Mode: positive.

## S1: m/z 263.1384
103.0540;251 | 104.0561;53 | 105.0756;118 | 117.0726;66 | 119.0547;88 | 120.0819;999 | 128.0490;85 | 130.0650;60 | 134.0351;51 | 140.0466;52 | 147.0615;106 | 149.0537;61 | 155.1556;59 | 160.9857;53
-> The ion is C14H19N2O3+. This scan alone may not settle the call. tR 3.1 min.

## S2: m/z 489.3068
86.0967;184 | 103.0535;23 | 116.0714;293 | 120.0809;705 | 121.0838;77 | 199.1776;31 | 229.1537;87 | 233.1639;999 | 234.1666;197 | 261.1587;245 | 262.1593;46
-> The ion is C26H41N4O5+. tR 4.6 min.

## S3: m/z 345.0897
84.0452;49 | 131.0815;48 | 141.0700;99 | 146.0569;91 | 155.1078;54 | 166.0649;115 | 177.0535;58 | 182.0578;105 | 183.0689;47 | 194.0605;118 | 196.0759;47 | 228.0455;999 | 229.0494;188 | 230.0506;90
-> Ranked ion formulas (unconfirmed): C17H17N2O4S+ 0.80. Top candidate: [M+H]+ of C17H16N2O4S. Under C17H17N2O4S+: fragments: 196.0759 C13H10NO+, 194.0605 C13H8NO+, 166.0649 C12H8N+, 141.0700 C11H9+, 131.0815 C5H11N2O2+, 84.0452 C4H6NO+. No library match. tR 5.2 min.

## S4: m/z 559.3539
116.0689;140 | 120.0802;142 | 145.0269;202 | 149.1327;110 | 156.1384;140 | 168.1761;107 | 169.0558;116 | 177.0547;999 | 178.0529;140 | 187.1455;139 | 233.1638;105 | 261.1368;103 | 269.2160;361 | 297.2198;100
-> Small ions: 156.1384 C9H18NO+, 149.1327 C11H17+, 120.0802 C8H10N+. No formula scored well. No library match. tR 5.3 min.

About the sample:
Species: Mus musculus
Mass spectrometer: maXis
Preparation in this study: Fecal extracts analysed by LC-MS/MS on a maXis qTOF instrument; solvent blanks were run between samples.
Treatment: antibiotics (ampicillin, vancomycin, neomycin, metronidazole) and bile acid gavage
Time: 24 hours
Material: feces
Method: maXis qTOF, LC-MS/MS
Study: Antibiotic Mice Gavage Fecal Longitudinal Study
